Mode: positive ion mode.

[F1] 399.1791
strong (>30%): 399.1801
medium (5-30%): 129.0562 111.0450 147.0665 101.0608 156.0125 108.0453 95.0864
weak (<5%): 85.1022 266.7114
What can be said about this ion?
Best ion formula, uncertain: C21H28NaO6+. This ion alone may not settle the call. Eluted at 208 s.

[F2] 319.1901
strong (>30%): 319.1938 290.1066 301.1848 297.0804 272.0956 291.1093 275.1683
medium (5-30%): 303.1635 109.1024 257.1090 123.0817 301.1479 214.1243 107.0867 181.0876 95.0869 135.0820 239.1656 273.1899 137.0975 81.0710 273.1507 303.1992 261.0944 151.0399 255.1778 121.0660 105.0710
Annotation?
Unassigned. Eluted at 215 s.

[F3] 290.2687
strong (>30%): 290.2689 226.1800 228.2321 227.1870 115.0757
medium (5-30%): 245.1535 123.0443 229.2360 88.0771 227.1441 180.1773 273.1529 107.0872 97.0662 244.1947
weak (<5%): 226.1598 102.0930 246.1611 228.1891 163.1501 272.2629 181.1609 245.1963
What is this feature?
Best ion formula, uncertain: C16H36NO3+. This ion alone may not settle the call. Eluted at 224 s.

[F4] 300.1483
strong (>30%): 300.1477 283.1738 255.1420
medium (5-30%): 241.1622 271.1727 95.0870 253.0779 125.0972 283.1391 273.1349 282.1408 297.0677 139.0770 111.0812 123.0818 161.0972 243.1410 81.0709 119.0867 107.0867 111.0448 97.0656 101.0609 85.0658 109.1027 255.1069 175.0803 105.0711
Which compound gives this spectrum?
Fragments with one fitting formula: 111.0812 C7H11O+, 111.0448 C6H7O2+, 97.0656 C6H9O+. Eluted at 224 s.

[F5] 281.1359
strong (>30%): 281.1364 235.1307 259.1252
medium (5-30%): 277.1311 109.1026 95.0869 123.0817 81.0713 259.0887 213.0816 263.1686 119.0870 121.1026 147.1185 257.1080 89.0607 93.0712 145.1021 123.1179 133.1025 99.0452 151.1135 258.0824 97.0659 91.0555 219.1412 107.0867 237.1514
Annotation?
Best ion formula, uncertain: C13H22NaO5+. This ion alone may not settle the call. Eluted at 214 s.

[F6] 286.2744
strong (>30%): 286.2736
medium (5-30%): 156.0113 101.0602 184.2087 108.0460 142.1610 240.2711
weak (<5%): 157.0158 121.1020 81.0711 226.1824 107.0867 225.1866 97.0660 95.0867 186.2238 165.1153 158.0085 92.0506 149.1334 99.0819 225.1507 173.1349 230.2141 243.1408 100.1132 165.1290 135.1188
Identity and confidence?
Best ion formula, uncertain: C17H36NO2+. Eluted at 211 s.

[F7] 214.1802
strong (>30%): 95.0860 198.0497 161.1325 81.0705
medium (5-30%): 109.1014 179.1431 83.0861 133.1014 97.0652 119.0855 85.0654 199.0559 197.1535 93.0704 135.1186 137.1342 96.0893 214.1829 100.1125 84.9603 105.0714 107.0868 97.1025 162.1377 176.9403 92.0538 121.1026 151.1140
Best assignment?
Ion C12H24NO2+, likely [M+NH4]+ of C12H20O2; structure open. Confidence 0.85. Eluted at 214 s.
Assigned peaks: 81.0705 C6H9+; 83.0861 C6H11+; 85.0654 C5H9O+; 93.0704 C7H9+; 95.0860 C7H11+; 97.0652 C6H9O+; 109.1014 C8H13+; 119.0855 C9H11+ loss of C3H13NO2; 133.1014 C10H13+ loss of C2H11NO2; 161.1325 C12H17+ loss of 2 H2O + NH3; 179.1431 C12H19O+ loss of H2O + NH3; 197.1535 C12H21O2+ loss of NH3; 214.1829 C12H24NO2+ (precursor)

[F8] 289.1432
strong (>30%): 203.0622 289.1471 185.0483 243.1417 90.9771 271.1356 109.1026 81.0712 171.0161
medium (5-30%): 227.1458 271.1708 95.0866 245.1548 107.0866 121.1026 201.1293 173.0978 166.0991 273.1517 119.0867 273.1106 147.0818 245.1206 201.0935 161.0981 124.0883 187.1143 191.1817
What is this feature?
Mass differences fit CO2 to 245.1548. Eluted at 209 s.

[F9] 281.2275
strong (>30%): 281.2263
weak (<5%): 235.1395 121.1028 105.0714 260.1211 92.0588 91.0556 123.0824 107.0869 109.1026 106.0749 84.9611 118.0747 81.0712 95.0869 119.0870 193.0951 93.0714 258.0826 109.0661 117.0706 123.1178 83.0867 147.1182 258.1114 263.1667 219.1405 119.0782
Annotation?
Fragments with one fitting formula: 123.1178 C9H15+, 117.0706 C9H9+. Eluted at 232 s.

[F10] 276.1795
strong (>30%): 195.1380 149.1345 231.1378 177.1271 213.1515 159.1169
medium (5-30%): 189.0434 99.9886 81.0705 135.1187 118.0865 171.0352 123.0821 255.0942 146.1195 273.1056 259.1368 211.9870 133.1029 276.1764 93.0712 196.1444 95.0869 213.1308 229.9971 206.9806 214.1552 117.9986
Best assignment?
Fragments with one fitting formula: 159.1169 C12H15+, 118.0865 C5H12NO2+, 81.0705 C6H9+. Eluted at 211 s.

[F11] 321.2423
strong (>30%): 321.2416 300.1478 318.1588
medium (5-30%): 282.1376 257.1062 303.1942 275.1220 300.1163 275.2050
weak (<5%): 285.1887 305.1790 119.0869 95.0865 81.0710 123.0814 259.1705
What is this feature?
Best ion formula, uncertain: C20H33O3+. Much of the strong signal is not assigned to this ion. Eluted at 222 s.

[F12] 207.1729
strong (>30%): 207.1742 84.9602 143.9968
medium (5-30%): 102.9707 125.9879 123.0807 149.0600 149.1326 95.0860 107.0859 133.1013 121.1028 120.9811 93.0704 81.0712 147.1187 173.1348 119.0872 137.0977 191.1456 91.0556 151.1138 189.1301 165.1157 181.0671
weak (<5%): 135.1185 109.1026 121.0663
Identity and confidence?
Ion C14H23O+, likely [M+H]+ of C14H22O; structure open. Much of the strong signal is not assigned to this ion. Eluted at 231 s.

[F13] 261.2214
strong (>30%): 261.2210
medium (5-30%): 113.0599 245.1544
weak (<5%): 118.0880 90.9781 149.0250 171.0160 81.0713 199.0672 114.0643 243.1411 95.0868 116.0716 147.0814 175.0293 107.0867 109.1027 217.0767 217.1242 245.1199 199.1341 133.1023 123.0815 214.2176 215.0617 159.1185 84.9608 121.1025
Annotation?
Fragments with one fitting formula: 123.0815 C8H11O+. Eluted at 234 s.

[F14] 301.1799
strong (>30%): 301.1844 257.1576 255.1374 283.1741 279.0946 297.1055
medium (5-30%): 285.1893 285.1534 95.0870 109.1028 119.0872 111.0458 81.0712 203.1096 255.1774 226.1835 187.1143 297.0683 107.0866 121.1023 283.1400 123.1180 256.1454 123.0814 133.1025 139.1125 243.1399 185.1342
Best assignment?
Fragments with one fitting formula: 139.1125 C9H15O+, 123.0814 C8H11O+. Eluted at 236 s.

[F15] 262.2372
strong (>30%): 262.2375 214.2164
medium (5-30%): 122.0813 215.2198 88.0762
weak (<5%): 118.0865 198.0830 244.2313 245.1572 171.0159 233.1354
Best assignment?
Best ion formula, uncertain: C14H32NO3+. Class: Organonitrogen compounds. A better scan would help confirm this. Confidence 0.90. Eluted at 225 s.
Ranked candidates for C14H32NO3 [M]+: 12% CCCCCCCCCC[N+](O)(CCO)CCO (in silico); 88% not listed
Assigned peaks: 88.0762 C4H10NO+; 118.0865 C5H12NO2+; 122.0813 C4H12NO3+; 214.2164 C13H28NO+ loss of CH4O2; 262.2375 C14H32NO3+ (precursor)

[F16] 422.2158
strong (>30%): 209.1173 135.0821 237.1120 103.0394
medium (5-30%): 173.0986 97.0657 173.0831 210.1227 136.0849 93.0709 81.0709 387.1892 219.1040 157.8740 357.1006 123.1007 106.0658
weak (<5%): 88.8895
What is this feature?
Fragments with one fitting formula: 106.0658 C7H8N+, 103.0394 C4H7O3+, 97.0657 C6H9O+, 93.0709 C7H9+. Eluted at 234 s.

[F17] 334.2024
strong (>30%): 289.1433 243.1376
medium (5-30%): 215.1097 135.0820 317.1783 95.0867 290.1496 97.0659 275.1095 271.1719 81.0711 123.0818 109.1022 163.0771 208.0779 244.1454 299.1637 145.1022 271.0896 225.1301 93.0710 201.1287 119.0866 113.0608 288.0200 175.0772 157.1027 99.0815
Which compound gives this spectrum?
Fragments with one fitting formula: 145.1022 C11H13+, 109.1022 C8H13+. Formula candidates: C19H28NO4+ (score 0.25, explains 38%). Eluted at 207 s.

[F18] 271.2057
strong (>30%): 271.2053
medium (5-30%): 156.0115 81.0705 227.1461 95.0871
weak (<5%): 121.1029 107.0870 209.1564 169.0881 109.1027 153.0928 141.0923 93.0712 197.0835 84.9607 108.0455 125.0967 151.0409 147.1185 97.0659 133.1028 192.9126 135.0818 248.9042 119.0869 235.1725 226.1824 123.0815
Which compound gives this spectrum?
Best ion formula, uncertain: C19H27O+. May be an in-source fragment. Eluted at 224 s.

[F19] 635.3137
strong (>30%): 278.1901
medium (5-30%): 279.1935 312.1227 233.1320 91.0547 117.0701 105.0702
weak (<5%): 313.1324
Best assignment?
Fragments with one fitting formula: 117.0701 C9H9+, 105.0702 C8H9+, 91.0547 C7H7+. Eluted at 229 s.

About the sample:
Mass spectrometer: Orbitrap (Q-Exactive)
Preparation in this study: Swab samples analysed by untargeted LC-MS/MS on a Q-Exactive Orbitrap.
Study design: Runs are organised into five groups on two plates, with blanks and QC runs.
Sample: run type: pooled QC
